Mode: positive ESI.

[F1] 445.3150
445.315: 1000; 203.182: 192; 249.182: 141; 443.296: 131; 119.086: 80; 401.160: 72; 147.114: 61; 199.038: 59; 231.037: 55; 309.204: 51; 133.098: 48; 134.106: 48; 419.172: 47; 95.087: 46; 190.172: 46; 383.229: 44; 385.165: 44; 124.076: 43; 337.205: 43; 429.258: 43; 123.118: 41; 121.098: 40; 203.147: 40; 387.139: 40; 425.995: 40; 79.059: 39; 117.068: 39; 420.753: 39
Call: Low-mass fragments fit 119.086 C9H11+. tR 350 s.

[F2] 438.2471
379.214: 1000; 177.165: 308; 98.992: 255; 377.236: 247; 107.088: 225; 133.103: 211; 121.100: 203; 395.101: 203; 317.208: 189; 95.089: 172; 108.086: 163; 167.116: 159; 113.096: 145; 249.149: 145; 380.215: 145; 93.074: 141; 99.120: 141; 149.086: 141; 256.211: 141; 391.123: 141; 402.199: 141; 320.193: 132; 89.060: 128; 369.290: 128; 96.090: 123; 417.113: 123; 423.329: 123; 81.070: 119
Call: Low-mass fragments fit 113.096 C7H13O+, 89.060 C4H9O2+, 81.070 C6H9+. tR 350 s.

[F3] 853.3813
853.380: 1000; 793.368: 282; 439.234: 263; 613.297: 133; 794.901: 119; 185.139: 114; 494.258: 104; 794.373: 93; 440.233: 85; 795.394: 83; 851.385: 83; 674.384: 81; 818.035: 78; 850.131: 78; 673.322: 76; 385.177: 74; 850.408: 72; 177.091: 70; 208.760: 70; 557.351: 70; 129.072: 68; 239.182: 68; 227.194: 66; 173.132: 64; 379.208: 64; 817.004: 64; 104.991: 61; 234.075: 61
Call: Low-mass fragments fit 173.132 C13H17+. tR 359 s.

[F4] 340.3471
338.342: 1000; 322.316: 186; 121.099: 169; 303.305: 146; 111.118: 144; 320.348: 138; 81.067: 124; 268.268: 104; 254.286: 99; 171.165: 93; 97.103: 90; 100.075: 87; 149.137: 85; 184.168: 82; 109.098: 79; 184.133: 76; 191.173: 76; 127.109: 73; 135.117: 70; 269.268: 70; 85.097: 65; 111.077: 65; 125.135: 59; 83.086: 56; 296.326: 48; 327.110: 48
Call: Low-mass fragments fit 135.117 C10H15+, 83.086 C6H11+. tR 508 s.

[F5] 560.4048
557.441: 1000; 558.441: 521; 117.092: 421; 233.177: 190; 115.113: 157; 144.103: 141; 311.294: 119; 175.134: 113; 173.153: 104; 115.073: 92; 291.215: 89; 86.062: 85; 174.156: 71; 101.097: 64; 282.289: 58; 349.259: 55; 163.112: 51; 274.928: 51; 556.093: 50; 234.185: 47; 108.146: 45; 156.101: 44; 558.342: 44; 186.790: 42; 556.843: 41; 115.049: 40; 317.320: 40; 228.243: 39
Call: Low-mass fragments fit 163.112 C11H15O+, 101.097 C6H13O+. tR 512 s.

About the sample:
Organism or sample type: Homo sapiens
Acquired on: maXis impact HD
Preparation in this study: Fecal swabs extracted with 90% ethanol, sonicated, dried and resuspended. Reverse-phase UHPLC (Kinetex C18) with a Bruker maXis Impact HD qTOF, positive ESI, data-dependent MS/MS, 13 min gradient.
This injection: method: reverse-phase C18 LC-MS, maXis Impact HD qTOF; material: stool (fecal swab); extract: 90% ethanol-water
Project: American Gut Phase 1 - Metabolomics
Tags: human, stool, fecal, metabolome
